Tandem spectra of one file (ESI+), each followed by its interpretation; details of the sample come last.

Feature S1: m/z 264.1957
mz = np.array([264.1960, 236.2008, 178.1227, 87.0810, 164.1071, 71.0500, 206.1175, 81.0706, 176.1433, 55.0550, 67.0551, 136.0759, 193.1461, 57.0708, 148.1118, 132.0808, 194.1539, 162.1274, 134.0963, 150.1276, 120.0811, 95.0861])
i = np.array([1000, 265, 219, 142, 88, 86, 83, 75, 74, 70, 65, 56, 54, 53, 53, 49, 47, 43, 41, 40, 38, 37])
annotation = ["C16H26NO2+ (precursor)", "C15H26NO+ loss of CO", "C11H16NO+ loss of C5H10O", "C5H11O+ loss of C11H15NO", "C10H14NO+ loss of C6H12O", "C4H7O+ loss of C12H19NO", "C12H16NO2+ loss of C4H10", "C6H9+ loss of C10H17NO2", "C12H18N+ loss of C4H8O2", "C4H7+", "C5H7+ loss of C11H19NO2", "C8H10NO+ loss of C8H16O", "C12H19NO+•", "C4H9+", "C10H14N+ loss of C6H12O2", "C9H10N+ loss of C7H16O2", "C12H20NO+ loss of C4H6O", "C11H16N+ loss of C5H10O2", "C9H12N+ loss of C7H14O2", "C10H16N+ loss of C6H10O2", "C8H10N+ loss of C8H16O2", "C7H11+ loss of C9H15NO2"]
ID: C16H26NO2+; most likely C16H25NO2 as [M+H]+. No structure assigned. Collision energy 27.5.

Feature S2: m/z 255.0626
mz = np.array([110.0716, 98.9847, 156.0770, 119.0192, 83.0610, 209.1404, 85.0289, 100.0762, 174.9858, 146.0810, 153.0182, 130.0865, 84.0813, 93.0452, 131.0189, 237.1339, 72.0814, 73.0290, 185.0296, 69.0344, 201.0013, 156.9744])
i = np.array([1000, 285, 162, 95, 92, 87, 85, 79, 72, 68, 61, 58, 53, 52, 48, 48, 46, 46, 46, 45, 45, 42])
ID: By mass alone: 146.0810 C6H12NO3+, 110.0716 C5H8N3+, 93.0452 C5H5N2+, 85.0289 C4H5O2+. Commonly read as 110.0716 (histidine immonium), though other structures fit. Collision energy 27.5.

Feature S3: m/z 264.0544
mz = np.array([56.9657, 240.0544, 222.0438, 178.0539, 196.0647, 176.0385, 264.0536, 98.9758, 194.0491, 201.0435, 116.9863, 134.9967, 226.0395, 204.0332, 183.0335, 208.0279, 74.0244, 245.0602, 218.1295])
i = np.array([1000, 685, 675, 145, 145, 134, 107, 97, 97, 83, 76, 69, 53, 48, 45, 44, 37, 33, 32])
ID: Likely calcium adduct ion: CaC11H14NO4+. Collision energy 27.5.

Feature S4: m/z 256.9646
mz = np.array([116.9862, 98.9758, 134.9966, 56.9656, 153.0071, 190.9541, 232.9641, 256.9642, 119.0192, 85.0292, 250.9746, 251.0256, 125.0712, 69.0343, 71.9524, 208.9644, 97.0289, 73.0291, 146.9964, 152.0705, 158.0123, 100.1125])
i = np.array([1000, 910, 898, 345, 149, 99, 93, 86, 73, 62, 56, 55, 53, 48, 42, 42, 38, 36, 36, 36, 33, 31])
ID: Likely inorganic or metal-containing ion. Collision energy 27.5.

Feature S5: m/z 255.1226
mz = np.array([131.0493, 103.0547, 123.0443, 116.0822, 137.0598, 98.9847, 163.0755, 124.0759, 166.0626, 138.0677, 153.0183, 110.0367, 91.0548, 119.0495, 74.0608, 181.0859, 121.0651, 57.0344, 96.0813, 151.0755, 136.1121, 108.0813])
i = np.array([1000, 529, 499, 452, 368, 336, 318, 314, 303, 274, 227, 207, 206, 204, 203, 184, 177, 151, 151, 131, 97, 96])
annotation = ["C9H7O+ loss of C4H12O4", "C8H7+ loss of C5H12O5", "C7H7O2+ loss of C6H12O3", "", "C8H9O2+ loss of C5H10O3", "", "C10H11O2+ loss of C3H8O3", "", "C9H10O3+•", "C8H10O2+•", "C7H5O4+ loss of C6H14O", "C6H6O2+•", "C7H7+ loss of C6H12O5", "C8H7O+ loss of C5H12O4", "", "C10H13O3+ loss of C3H6O2", "C8H9O+ loss of C5H10O4", "C3H5O+ loss of C10H14O4", "", "C9H11O2+ loss of C4H8O3", "", ""]
ID: C13H19O5+; most likely C13H18O5 as [M+H]+. No structure assigned. Collision energy 27.5.

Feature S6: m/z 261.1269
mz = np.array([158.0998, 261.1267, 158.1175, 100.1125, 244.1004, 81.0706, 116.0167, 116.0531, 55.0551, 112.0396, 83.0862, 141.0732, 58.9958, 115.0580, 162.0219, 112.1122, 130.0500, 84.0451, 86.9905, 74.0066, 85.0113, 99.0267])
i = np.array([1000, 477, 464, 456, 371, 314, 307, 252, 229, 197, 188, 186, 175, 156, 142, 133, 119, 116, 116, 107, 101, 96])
annotation = ["C8H16NS+ loss of C3H5NO3", "C11H21N2O3S+ (precursor)", "C8H16NO2+ loss of C3H5NOS", "C6H14N+ loss of C5H7NO3S", "C11H18NO3S+ loss of NH3", "C6H9+ loss of C5H12N2O3S", "C4H6NOS+ loss of C7H15NO2", "C5H10NS+ loss of C6H11NO3", "C4H7+", "C5H6NO2+ loss of C6H15NOS", "C6H11+ loss of C5H10N2O3S", "C8H13S+ loss of C3H8N2O3", "C2H3S+", "C6H11S+ loss of C5H10N2O3", "C5H8NO3S+ loss of C6H13N", "C7H14N+ loss of C4H7NO3S", "C5H8NO3+ loss of C6H13NS", "C4H6NO+ loss of C7H15NO2S", "C3H3OS+ loss of C8H18N2O2", "C2H4NS+ loss of C9H17NO3", "C4H5S+ loss of C7H16N2O3", "C5H7S+ loss of C6H14N2O3"]
ID: Tentatively 2-[(2-pentyl-1,3-thiazolidine-4-carbonyl)amino]acetic acid, CCCCCC1NC(C(=O)NCC(=O)O)CS1 or a related isomer (C11H20N2O3S, [M+H]+). Class: Carboxylic acids and derivatives. Collision energy 27.5.
Possible structures for C11H20N2O3S [M+H]+ (probability): 2-[(2-pentyl-1,3-thiazolidine-4-carbonyl)amino]acetic acid, CCCCCC1NC(C(=O)NCC(=O)O)CS1 (0.65); something else (0.35)

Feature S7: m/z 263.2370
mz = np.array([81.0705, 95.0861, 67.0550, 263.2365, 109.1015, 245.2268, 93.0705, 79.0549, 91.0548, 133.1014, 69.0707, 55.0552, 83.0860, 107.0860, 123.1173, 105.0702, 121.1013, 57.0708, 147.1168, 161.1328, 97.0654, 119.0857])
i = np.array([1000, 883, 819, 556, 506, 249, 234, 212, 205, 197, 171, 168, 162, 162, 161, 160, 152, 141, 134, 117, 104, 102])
annotation = ["C6H9+ loss of C12H22O", "C7H11+ loss of C11H20O", "C5H7+ loss of C13H24O", "C18H31O+ (precursor)", "C8H13+ loss of C10H18O", "C18H29+ loss of H2O", "C7H9+ loss of C11H22O", "C6H7+ loss of C12H24O", "C7H7+ loss of C11H24O", "C10H13+ loss of C8H18O", "C5H9+ loss of C13H22O", "C4H7+", "C6H11+ loss of C12H20O", "C8H11+ loss of C10H20O", "C9H15+ loss of C9H16O", "C8H9+ loss of C10H22O", "C9H13+ loss of C9H18O", "C4H9+", "C11H15+ loss of C7H16O", "C12H17+ loss of C6H14O", "C6H9O+ loss of C12H22", "C9H11+ loss of C9H20O"]
ID: Ion formula C18H31O+; adduct and structure open. Collision energy 27.5.

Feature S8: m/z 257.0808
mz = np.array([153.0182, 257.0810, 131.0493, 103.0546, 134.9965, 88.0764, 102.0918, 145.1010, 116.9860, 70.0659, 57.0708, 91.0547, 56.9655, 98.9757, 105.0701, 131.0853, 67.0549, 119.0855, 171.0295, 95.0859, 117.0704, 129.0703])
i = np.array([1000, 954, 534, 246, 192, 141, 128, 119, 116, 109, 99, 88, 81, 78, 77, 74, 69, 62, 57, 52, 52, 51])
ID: By mass alone: 131.0853 C10H11+, 129.0703 C10H9+, 119.0855 C9H11+, 117.0704 C9H9+, 105.0701 C8H9+, 103.0546 C8H7+, 102.0918 C5H12NO+, 91.0547 C7H7+. Collision energy 27.5.

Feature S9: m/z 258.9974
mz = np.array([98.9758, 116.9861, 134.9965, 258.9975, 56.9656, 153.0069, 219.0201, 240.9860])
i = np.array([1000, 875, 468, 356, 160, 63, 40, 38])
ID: Likely inorganic or metal-containing ion. Collision energy 27.5.

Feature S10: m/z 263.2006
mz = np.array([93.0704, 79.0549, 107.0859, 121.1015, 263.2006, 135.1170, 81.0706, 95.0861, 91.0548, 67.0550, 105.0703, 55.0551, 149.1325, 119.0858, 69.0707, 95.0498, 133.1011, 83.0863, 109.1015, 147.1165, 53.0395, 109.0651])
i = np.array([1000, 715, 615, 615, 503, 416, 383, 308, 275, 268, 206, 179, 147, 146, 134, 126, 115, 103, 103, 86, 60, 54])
annotation = ["C7H9+ loss of C10H18O2", "C6H7+ loss of C11H20O2", "C8H11+ loss of C9H16O2", "C9H13+ loss of C8H14O2", "C17H27O2+ (precursor)", "C10H15+ loss of C7H12O2", "C6H9+ loss of C11H18O2", "C7H11+ loss of C10H16O2", "C7H7+ loss of C10H20O2", "C5H7+ loss of C12H20O2", "C8H9+ loss of C9H18O2", "C4H7+", "C11H17+ loss of C6H10O2", "C9H11+ loss of C8H16O2", "C5H9+ loss of C12H18O2", "C6H7O+ loss of C11H20O", "C10H13+ loss of C7H14O2", "C6H11+ loss of C11H16O2", "C8H13+ loss of C9H14O2", "C11H15+ loss of C6H12O2", "C4H5+", "C7H9O+ loss of C10H18O"]
ID: Tentatively the lipid FA 17:3;O (C17H28O3, [M+H-H2O]+). Collision energy 27.5.

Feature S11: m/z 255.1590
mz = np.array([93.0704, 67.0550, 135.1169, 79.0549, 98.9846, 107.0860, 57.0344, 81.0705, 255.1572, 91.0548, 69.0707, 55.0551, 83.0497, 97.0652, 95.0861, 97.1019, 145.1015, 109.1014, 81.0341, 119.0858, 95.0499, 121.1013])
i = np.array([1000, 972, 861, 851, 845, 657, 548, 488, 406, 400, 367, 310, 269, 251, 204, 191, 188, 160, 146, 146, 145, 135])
annotation = ["C7H9+ loss of C7H14O4", "C5H7+ loss of C9H16O4", "C10H15+ loss of C4H8O4", "C6H7+ loss of C8H16O4", "", "C8H11+ loss of C6H12O4", "C3H5O+ loss of C11H18O3", "C6H9+ loss of C8H14O4", "C14H23O4+ (precursor)", "C7H7+ loss of C7H16O4", "C5H9+ loss of C9H14O4", "C4H7+", "C5H7O+ loss of C9H16O3", "C6H9O+ loss of C8H14O3", "C7H11+ loss of C7H12O4", "C7H13+ loss of C7H10O4", "C11H13+ loss of C3H10O4", "C8H13+ loss of C6H10O4", "C5H5O+ loss of C9H18O3", "C9H11+ loss of C5H12O4", "C6H7O+ loss of C8H16O3", "C9H13+ loss of C5H10O4"]
ID: C14H23O4+; most likely C14H22O4 as [M+H]+. No structure assigned. Collision energy 27.5.

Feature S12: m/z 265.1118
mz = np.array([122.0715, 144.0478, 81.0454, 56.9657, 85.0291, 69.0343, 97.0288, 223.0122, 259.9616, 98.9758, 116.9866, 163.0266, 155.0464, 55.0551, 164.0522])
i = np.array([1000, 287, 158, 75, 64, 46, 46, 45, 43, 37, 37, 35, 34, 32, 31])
annotation = ["C6H8N3+ loss of C6H9NOS", "C6H10NOS+ loss of C6H7N3", "C4H5N2+ loss of C8H12N2OS", "", "", "C4H5O+ loss of C8H12N4S", "", "", "", "", "", "", "", "", ""]
ID: Tentative composition C12H17N4OS+. This spectrum alone may not be enough to confirm it. Collision energy 27.5.

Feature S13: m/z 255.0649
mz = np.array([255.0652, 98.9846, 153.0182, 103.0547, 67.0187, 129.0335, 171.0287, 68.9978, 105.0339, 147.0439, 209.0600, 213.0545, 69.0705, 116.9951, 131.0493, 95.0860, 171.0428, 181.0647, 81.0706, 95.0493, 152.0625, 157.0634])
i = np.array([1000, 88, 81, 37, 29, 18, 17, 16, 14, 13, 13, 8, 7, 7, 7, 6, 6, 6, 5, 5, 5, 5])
annotation = ["C15H11O4+ (precursor)", "", "C7H5O4+ loss of C8H6", "C8H7+ loss of C7H4O4", "C4H3O+ loss of C11H8O3", "C9H5O+ loss of C6H6O3", "", "C3HO2+ loss of C12H10O2", "C7H5O+ loss of C8H6O3", "C9H7O2+ loss of C6H4O2", "C14H9O2+ loss of CH2O2", "C13H9O3+ loss of C2H2O", "", "", "C9H7O+ loss of C6H4O3", "", "", "C13H9O+ loss of C2H2O3", "", "", "", ""]
ID: Tentatively Chrysin, O=c1cc(-c2ccccc2)oc2cc(O)cc(O)c12 (C15H10O4, [M+H]+). Collision energy 27.5.
Possible structures for C15H10O4 [M+H]+ (probability): Chrysin, O=c1cc(-c2ccccc2)oc2cc(O)cc(O)c12 (0.56); something else (0.44)

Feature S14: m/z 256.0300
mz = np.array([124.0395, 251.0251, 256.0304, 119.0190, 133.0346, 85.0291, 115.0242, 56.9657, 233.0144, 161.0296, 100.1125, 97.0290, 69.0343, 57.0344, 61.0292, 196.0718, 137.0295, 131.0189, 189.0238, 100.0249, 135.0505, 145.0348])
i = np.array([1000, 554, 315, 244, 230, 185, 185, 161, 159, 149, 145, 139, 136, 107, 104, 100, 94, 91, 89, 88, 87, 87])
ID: Not annotated. Collision energy 27.5.

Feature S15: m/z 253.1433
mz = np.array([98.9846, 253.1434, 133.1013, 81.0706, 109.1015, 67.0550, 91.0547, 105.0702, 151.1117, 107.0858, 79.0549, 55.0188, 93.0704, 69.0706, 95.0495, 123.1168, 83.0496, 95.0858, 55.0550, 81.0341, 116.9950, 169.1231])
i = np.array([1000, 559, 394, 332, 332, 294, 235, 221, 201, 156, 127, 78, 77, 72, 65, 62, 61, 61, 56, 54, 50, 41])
annotation = ["", "C14H21O4+ (precursor)", "C10H13+ loss of C4H8O4", "C6H9+ loss of C8H12O4", "C8H13+ loss of C6H8O4", "C5H7+ loss of C9H14O4", "C7H7+ loss of C7H14O4", "C8H9+ loss of C6H12O4", "C10H15O+ loss of C4H6O3", "C8H11+ loss of C6H10O4", "C6H7+ loss of C8H14O4", "C3H3O+ loss of C11H18O3", "C7H9+ loss of C7H12O4", "C5H9+ loss of C9H12O4", "C6H7O+ loss of C8H14O3", "C9H15+ loss of C5H6O4", "C5H7O+ loss of C9H14O3", "C7H11+ loss of C7H10O4", "C4H7+ loss of C10H14O4", "C5H5O+ loss of C9H16O3", "", "C10H17O2+ loss of C4H4O2"]
ID: Ion formula C14H21O4+; adduct and structure open. Collision energy 27.5.

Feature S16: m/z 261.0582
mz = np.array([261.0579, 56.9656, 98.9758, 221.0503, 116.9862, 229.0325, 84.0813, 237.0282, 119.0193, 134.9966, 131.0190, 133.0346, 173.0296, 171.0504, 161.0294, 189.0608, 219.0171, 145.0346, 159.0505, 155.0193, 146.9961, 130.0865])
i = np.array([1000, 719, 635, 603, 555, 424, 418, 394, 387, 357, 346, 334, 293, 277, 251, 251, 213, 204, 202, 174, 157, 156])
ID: Precursor loses CH4O to 229.0325. Collision energy 27.5.

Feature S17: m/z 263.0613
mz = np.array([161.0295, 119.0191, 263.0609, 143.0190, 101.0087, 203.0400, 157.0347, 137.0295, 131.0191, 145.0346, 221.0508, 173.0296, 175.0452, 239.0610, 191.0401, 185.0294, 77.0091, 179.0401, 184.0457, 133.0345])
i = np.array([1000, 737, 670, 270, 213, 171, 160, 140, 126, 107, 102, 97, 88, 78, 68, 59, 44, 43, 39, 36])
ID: Precursor loses C2H2O to 221.0508, C2H4O2 to 203.0400, C5H8O4 to 131.0191, C6H10O5 to 101.0087. Collision energy 27.5.

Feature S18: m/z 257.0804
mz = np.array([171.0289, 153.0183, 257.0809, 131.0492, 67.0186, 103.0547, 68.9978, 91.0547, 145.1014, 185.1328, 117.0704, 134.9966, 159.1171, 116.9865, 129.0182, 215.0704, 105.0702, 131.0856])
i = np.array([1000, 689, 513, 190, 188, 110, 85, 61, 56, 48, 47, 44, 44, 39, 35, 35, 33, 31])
annotation = ["", "C7H5O4+ loss of C8H8", "C15H13O4+ (precursor)", "C9H7O+ loss of C6H6O3", "C4H3O+ loss of C11H10O3", "C8H7+ loss of C7H6O4", "C3HO2+ loss of C12H12O2", "C7H7+ loss of C8H6O4", "", "", "C9H9+ loss of C6H4O4", "", "", "", "", "", "", ""]
ID: C15H13O4+; most likely C15H12O4 as [M+H]+. No structure assigned. Collision energy 27.5.
Possible structures for C15H12O4 [M+H]+ (probability): Pinocembrin, O=C1CC(c2ccccc2)Oc2cc(O)cc(O)c21 (0.45); Pinocembrin chalcone, O=C(C=Cc1ccccc1)c1c(O)cc(O)cc1O (0.08); something else (0.47)

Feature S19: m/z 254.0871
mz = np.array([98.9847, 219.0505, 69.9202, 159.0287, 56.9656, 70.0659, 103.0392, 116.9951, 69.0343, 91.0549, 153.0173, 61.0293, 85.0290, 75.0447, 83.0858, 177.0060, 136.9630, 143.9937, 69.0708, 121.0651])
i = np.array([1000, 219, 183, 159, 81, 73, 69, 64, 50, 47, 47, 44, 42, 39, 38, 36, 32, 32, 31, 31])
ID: Precursor loses H2O + NH3 to 219.0505. By mass alone: 103.0392 C4H7O3+. Collision energy 27.5.

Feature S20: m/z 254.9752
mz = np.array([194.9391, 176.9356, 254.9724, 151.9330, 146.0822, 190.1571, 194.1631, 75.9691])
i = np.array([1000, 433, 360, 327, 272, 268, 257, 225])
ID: Likely inorganic or metal-containing ion. Collision energy 27.5.

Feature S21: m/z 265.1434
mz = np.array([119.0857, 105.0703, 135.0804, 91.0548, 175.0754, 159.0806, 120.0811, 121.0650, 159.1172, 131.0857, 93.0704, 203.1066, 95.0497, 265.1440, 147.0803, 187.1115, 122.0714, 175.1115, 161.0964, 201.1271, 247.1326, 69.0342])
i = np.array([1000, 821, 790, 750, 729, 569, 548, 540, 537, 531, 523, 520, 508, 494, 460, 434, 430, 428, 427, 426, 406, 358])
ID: Precursor loses H2O to 247.1326, CH2O2 + H2O to 201.1271, C6H10O4 to 119.0857. By mass alone: 159.1172 C12H15+, 135.0804 C9H11O+, 131.0857 C10H11+, 122.0714 C6H8N3+, 121.0650 C8H9O+, 120.0811 C8H10N+, 119.0857 C9H11+, 105.0703 C8H9+, 93.0704 C7H9+, 91.0548 C7H7+. Commonly read as 120.0811 (phenylalanine immonium), 91.0548 (benzyl or tropylium), though other structures fit. Collision energy 27.5.

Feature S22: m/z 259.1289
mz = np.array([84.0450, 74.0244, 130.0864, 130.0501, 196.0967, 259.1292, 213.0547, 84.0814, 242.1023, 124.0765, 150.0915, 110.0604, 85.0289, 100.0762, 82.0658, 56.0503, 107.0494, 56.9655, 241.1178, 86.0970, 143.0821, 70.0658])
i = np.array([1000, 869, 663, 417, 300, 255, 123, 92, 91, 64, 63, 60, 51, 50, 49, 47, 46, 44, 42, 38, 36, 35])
annotation = ["C4H6NO+ loss of C7H13NO4", "C2H4NO2+ loss of C9H15NO3", "C6H12NO2+ loss of C5H7NO3", "C5H8NO3+ loss of C6H11NO2", "C10H14NO3+ loss of CH5NO2", "C11H19N2O5+ (precursor)", "", "C5H10N+ loss of C6H9NO5", "C11H16NO5+ loss of NH3", "C7H10NO+ loss of C4H9NO4", "C9H12NO+ loss of C2H7NO4", "C6H8NO+ loss of C5H11NO4", "C4H5O2+ loss of C7H14N2O3", "C5H10NO+ loss of C6H9NO4", "C5H8N+ loss of C6H11NO5", "C3H6N+", "C7H7O+ loss of C4H12N2O4", "", "C11H17N2O4+ loss of H2O", "", "", ""]
ID: C11H19N2O5+; most likely C11H18N2O5 as [M+H]+. No structure assigned. Collision energy 27.5.
Possible structures for C11H18N2O5 [M+H]+ (probability): C=C(C)CC(NC(=O)CCC(N)C(=O)O)C(=O)O (in silico) (0.12); something else (0.88)

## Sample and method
Source given for the study: Indigofera bungeana
MS platform: Q Exactive
Data set: Reference metabolome of Indigofera bungeana, several tissues, redundant spectra removed
